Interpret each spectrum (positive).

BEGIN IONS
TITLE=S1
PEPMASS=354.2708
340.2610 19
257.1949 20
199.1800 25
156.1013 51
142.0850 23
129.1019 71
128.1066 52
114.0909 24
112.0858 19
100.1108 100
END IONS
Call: Tentative composition C19H36N3O3+. (p = 0.51). Eluted at 378 s.
Assigned peaks: 100.1108 C6H14N+ | 112.0858 C5H10N3+ | 114.0909 C6H12NO+ | 128.1066 C7H14NO+ | 129.1019 C6H13N2O+ | 142.0850 C7H12NO2+ | 156.1013 C8H14NO2+ (C11H22N2O lost) | 199.1800 C11H23N2O+ (C8H13NO2 lost) | 340.2610 C18H34N3O3+ (CH2 lost)

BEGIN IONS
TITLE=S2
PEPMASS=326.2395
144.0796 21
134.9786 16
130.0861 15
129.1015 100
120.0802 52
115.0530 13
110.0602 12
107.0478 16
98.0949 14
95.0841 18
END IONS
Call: Formula candidates: C17H32N3O3+ 0.09. Fragments with one fitting formula: 98.0949 C6H12N+. Eluted at 363 s.

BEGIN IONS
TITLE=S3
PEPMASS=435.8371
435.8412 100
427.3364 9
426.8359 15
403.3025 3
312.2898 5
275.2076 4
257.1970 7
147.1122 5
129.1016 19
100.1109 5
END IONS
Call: Fragments with one fitting formula: 100.1109 C6H14N+. Eluted at 394 s.

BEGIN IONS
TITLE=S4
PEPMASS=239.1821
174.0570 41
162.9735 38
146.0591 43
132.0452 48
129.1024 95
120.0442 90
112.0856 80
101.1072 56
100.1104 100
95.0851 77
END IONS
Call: Fragments with one fitting formula: 101.1072 C5H13N2+, 100.1104 C6H14N+. Eluted at 385 s.

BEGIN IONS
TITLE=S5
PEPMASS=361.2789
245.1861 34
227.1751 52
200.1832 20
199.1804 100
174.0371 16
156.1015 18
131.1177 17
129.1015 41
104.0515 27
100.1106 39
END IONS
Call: Formula candidates: C17H37N4O4+ 0.10. Fragments with one fitting formula: 100.1106 C6H14N+. Eluted at 397 s.

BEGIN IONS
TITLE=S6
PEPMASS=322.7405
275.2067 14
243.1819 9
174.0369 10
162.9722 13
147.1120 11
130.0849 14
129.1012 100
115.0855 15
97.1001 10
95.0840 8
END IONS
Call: Fragments with one fitting formula: 115.0855 C5H11N2O+, 97.1001 C7H13+. Eluted at 395 s.

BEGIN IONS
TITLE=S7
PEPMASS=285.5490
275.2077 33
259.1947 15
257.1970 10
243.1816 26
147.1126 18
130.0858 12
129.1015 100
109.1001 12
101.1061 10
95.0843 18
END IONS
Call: Unknown. Eluted at 374 s.

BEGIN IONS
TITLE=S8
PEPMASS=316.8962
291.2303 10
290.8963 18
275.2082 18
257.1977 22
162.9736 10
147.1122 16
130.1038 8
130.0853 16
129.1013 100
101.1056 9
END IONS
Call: Fragments with one fitting formula: 101.1056 C5H13N2+. Eluted at 392 s.

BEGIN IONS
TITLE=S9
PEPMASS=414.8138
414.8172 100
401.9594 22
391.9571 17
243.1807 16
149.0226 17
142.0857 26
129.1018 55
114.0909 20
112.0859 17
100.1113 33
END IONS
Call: Fragments with one fitting formula: 100.1113 C6H14N+. Eluted at 353 s.

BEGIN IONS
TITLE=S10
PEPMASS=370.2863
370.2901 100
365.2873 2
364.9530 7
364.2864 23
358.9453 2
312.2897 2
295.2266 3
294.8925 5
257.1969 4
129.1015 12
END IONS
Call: No annotation. Eluted at 357 s.

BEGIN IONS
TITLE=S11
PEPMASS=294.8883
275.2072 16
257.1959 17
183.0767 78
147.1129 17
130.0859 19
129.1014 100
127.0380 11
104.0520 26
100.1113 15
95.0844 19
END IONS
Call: Unknown. Eluted at 359 s.

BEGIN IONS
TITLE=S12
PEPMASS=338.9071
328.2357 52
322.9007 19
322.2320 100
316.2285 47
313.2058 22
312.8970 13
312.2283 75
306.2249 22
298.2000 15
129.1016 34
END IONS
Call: No confident match or formula. Eluted at 391 s.

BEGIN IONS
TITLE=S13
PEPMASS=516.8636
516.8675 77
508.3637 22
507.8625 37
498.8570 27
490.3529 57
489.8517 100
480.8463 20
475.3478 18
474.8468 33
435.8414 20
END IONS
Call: Losses from the precursor: H2O to 498.8570, HCN to 489.8517, 2 H2O to 480.8463. Eluted at 390 s.

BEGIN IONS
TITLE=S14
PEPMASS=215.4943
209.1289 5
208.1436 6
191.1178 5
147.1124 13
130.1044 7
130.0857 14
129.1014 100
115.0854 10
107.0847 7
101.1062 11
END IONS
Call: Unassigned. Eluted at 397 s.

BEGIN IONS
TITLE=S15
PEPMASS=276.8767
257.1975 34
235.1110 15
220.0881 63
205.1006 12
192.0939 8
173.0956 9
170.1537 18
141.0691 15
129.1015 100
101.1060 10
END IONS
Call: Unknown. Eluted at 354 s.

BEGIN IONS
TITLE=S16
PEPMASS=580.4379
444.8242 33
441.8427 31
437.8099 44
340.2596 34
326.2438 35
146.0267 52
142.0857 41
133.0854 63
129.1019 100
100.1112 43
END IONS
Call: Fragments with one fitting formula: 100.1112 C6H14N+. Eluted at 387 s.

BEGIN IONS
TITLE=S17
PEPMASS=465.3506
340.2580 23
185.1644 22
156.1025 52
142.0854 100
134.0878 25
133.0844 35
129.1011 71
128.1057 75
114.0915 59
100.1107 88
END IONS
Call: Formula candidates: C23H49N2O7+ 0.09. Fragments with one fitting formula: 100.1107 C6H14N+. Eluted at 364 s.

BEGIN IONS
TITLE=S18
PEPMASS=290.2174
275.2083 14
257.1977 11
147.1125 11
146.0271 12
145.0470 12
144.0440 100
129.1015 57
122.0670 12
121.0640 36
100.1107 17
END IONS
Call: Fragments with one fitting formula: 100.1107 C6H14N+. Eluted at 364 s.

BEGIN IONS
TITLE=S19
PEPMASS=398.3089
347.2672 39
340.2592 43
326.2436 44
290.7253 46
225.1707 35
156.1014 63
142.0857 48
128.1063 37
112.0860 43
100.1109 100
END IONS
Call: Fragments with one fitting formula: 100.1109 C6H14N+. Eluted at 366 s.

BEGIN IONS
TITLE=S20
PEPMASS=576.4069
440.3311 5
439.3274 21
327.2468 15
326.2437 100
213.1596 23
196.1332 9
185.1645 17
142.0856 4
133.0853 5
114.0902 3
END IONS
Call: Likely formula C31H53N5O5 ([M+H]+, ion C31H54N5O5+). (p = 0.79). Eluted at 377 s.
Structure candidates for C31H53N5O5 [M+H]+, most likely first: CNC(C(=O)NC(C(=O)N(C)C(C(=O)N(C)C(C(=O)NCCc1ccc(O)cc1)C(C)C)C(C)C)C(C)C)C(C)C, p=0.22 | CNC(C(=O)NC(C(=O)N(C)C(C(=O)N(C)C(C(=O)NCCc1ccccc1O)C(C)C)C(C)C)C(C)C)C(C)C (in silico), p=0.06 | not listed, p=0.72
Assigned peaks: 142.0856 C7H12NO2+ | 185.1645 C10H21N2O+ | 196.1332 C11H18NO2+ | 213.1596 C11H21N2O2+

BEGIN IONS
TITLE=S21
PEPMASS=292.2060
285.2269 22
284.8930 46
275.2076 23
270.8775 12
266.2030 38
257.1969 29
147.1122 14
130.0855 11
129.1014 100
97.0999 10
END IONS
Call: Fragments with one fitting formula: 97.0999 C7H13+. Eluted at 393 s.

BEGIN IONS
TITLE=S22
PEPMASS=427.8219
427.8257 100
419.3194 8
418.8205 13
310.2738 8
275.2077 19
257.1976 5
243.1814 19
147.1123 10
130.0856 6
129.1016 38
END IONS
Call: No annotation. Eluted at 372 s.

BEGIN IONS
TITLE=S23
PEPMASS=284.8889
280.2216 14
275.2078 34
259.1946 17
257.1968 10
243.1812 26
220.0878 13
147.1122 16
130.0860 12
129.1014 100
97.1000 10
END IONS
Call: No annotation. Eluted at 395 s.

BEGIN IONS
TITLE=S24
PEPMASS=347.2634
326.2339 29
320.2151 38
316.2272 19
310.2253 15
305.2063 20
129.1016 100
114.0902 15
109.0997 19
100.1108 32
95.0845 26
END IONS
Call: Fragments with one fitting formula: 100.1108 C6H14N+. Eluted at 369 s.

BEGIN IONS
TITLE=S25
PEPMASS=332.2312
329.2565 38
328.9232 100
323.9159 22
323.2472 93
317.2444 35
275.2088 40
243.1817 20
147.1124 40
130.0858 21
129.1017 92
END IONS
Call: Not annotated. Eluted at 371 s.

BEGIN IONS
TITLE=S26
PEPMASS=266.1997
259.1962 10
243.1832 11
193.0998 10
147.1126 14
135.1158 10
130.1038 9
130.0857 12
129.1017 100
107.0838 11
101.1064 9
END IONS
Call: Fragments with one fitting formula: 101.1064 C5H13N2+. Eluted at 396 s.

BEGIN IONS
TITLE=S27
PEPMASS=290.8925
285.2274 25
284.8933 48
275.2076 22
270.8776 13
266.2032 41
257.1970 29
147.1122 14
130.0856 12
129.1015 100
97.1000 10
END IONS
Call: Unassigned. Eluted at 394 s.

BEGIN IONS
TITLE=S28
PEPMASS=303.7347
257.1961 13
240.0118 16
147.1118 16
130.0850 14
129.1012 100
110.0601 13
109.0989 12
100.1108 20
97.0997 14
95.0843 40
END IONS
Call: Fragments with one fitting formula: 100.1108 C6H14N+, 97.0997 C7H13+. Eluted at 387 s.

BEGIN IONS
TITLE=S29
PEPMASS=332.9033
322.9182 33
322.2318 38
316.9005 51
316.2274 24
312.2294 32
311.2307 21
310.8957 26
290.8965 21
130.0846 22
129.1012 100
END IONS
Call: Unassigned. Eluted at 390 s.

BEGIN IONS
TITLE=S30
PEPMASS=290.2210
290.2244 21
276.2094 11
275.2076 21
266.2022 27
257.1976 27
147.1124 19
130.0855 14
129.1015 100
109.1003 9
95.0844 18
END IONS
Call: Formula candidates: C17H28N3O+ 0.20. Eluted at 371 s.

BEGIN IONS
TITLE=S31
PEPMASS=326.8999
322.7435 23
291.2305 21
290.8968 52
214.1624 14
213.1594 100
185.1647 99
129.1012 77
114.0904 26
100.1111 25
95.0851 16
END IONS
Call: Fragments with one fitting formula: 100.1111 C6H14N+. Eluted at 391 s.

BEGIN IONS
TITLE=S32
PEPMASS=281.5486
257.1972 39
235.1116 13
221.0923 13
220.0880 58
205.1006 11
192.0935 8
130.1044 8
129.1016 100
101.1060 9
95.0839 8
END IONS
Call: Unknown. Eluted at 355 s.

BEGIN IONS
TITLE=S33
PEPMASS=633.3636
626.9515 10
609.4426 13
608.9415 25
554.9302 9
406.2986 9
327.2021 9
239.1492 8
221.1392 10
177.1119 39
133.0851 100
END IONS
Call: Tentative composition C28H57O15+. This scan alone may not settle the call. (p = 0.73). Eluted at 353 s.
Structure candidates for C28H56O15 [M+H]+, most likely first: COC(=O)CCOCCOCCOCCOCCOCCOCCOCCOCCOCCOCCOCCOCCO, p=0.27 | CC(=O)OCCOCCOCCOCCOCCOCCOCCOCCOCCOCCOCCOCCOCCO, p=0.07 | not listed, p=0.66
Assigned peaks: 133.0851 C6H13O3+ | 177.1119 C8H17O4+ | 221.1392 C10H21O5+ | 239.1492 C10H23O6+ | 327.2021 C14H31O8+

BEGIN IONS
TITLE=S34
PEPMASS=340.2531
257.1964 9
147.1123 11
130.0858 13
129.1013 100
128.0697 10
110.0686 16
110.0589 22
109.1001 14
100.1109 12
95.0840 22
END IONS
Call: Fragments with one fitting formula: 100.1109 C6H14N+. Eluted at 381 s.

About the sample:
Organism: Photorhabdus or Xenorhabdus
MS platform: impact
Preparation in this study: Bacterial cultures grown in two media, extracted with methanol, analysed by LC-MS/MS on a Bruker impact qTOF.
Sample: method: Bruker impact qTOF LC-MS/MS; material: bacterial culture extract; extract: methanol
Project: PhotoXeno Thai screen
Tags: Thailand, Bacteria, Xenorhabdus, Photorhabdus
